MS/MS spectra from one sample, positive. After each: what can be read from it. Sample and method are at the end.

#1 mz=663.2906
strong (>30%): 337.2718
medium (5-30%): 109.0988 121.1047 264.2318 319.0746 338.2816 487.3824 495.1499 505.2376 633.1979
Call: Unknown. tR 6.3 min.

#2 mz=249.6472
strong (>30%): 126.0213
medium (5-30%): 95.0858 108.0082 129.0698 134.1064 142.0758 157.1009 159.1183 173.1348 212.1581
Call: Not annotated. tR 4.5 min.

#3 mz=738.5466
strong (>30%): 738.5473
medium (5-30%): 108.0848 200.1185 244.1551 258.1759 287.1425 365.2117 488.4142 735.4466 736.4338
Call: Ion formula probably C40H77NNaO9+. This ion alone may not settle the call. tR 10.7 min.

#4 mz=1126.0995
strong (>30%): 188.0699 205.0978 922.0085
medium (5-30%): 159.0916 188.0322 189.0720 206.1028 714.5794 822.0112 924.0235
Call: Fragments with one fitting formula: 159.0916 C10H11N2+. tR 2.6 min.

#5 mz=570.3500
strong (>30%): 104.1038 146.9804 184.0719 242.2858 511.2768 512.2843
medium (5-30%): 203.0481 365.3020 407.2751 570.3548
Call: Neutral losses: C3H9N to 511.2768. tR 7.1 min.

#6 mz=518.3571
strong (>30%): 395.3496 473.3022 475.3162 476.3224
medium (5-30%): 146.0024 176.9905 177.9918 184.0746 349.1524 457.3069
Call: Ion formula probably C25H54NNaO6P+. tR 8.3 min.

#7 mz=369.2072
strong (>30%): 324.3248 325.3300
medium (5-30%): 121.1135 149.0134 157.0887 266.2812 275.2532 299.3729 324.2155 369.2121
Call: No confident match or formula. tR 8.4 min.

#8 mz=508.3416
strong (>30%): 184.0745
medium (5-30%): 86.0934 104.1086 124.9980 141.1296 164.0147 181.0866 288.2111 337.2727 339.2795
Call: Ion formula probably C25H51NO7P+. A better scan would help confirm this. tR 6.6 min.

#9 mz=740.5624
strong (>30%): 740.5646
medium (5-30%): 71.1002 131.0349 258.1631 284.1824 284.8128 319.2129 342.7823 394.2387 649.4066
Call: Ion formula probably C40H79NNaO9+. This ion alone may not settle the call. tR 10.5 min.

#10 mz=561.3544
strong (>30%): 337.2502 [C19H33N2O3+] 462.2687 [C26H40NO4S+ loss of C2H13NO3] 463.2708
medium (5-30%): 126.0197 199.1465 227.1448 338.2559 356.1836 [C18H28O7+•] 464.2778 524.1816
Call: Ion formula probably C28H53N2O7S+. tR 4.8 min.
Chance of each structure for C28H49NO7S [M+NH4]+: CCC1C(O)C2C3CCC(C(C)CCC(=O)NCCS(=O)(=O)O)C3(C)CC(O)C2C2(C)CCC(O)CC12, p=0.15; CC(CCC(=O)NC(C)(C)CS(=O)(=O)O)C1CCC2C3C(O)CC4CC(O)CCC4(C)C3CC(O)C12C, p=0.05; CC(CC(C)C1CCC2C3C(O)C(C)C4CC(O)CCC4(C)C3CC(O)C12C)C(=O)NCCS(=O)(=O)O, p=0.04; other, p=0.76

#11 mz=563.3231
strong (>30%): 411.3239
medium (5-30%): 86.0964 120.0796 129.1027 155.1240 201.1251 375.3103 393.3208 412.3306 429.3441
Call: Fragments with one fitting formula: 129.1027 C6H13N2O+, 86.0964 C5H12N+. tR 5.1 min.

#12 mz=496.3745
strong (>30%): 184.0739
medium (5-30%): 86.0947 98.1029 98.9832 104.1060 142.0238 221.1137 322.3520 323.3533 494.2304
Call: Ion formula probably C25H55NO6P+. tR 8.3 min.

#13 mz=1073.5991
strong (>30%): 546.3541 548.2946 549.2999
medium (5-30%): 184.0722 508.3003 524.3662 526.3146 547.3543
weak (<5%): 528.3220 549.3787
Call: The ion is C48H96N2NaO18P2+. This ion alone may not settle the call. Some main peaks are unassigned, so the spectrum may be mixed. tR 7.4 min.

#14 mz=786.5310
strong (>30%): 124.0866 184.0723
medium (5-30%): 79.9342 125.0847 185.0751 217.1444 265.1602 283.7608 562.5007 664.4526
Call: Fragments with one fitting formula: 124.0866 C6H10N3+. tR 9.9 min.

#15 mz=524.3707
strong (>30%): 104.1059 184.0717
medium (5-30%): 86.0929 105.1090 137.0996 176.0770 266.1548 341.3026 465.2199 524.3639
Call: The ion is C26H55NO7P+. tR 8.3 min.

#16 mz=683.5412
strong (>30%): 353.2657 [C19H38NaO4+]
medium (5-30%): 158.0819 218.1238 275.0224 305.2485 [C20H33O2+] 341.1645 351.2467 354.2710 355.2747 373.2715
Call: The ion is C38H76NaO8+. A better scan would help confirm this. tR 8.4 min.

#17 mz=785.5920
strong (>30%): 357.2789 [C24H37O2+] 358.2821
medium (5-30%): 339.2667 [C24H35O+] 375.2881 [C24H39O3+]
weak (<5%): 181.1215 207.1350 215.1749 229.1919 340.2647 359.2955
Call: Ion formula probably C48H81O8+. A better scan would help confirm this. tR 6.3 min.

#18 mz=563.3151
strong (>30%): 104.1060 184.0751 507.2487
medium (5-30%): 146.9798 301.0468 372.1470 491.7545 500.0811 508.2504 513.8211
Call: No annotation. tR 6.7 min.

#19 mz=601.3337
strong (>30%): 341.3050 [C21H41O3+]
medium (5-30%): 95.0861 [C7H11+] 155.0085 173.0208 [C3H10O6P+] 184.0693 307.2278 [C19H31O3+] 317.0611 335.0770 342.3084 359.2532
Call: Probably LPI 18:0, C27H53O12P, as [M+H]+. A better scan would help confirm this. tR 7.3 min.

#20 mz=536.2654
strong (>30%): 148.0038 411.2512 [C24H36NaO4+] 412.2516 [C22H38NO4S+] 518.2557 [C26H41NNaO6S+ loss of H2O]
medium (5-30%): 393.2404 394.2501 480.2688 484.2464 520.2568 536.2661 [C26H43NNaO7S+ precursor]
Call: [M+Na]+ of C26H43NO7S; a weak lead is CC(CCC(=O)NCCS(=O)(=O)O)C1CCC2C3C(O)CC4CC(=O)CCC4(C)C3CC(O)C12C or something close to it. Class: Steroids and steroid derivatives. tR 4.5 min.
Chance of each structure for C26H43NO7S [M+Na]+: CC(CCC(=O)NCCS(=O)(=O)O)C1CCC2C3C(O)CC4CC(=O)CCC4(C)C3CC(O)C12C, p=0.17; other, p=0.83

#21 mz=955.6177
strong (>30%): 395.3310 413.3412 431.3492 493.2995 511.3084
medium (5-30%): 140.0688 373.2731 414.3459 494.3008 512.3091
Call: No confident match or formula. tR 5.6 min.

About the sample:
Organism or sample type: Mus musculus
Acquired on: maXis
Sample metadata: extract: methanol-water (7:3); genotype: specific pathogen free; material: duodenum tissue; method: C18 reverse phase, ESI positive, maXis impact HD
Project: GF vs. SPF Mouse Duodenum
Keywords: duodenum, bile acid, mice
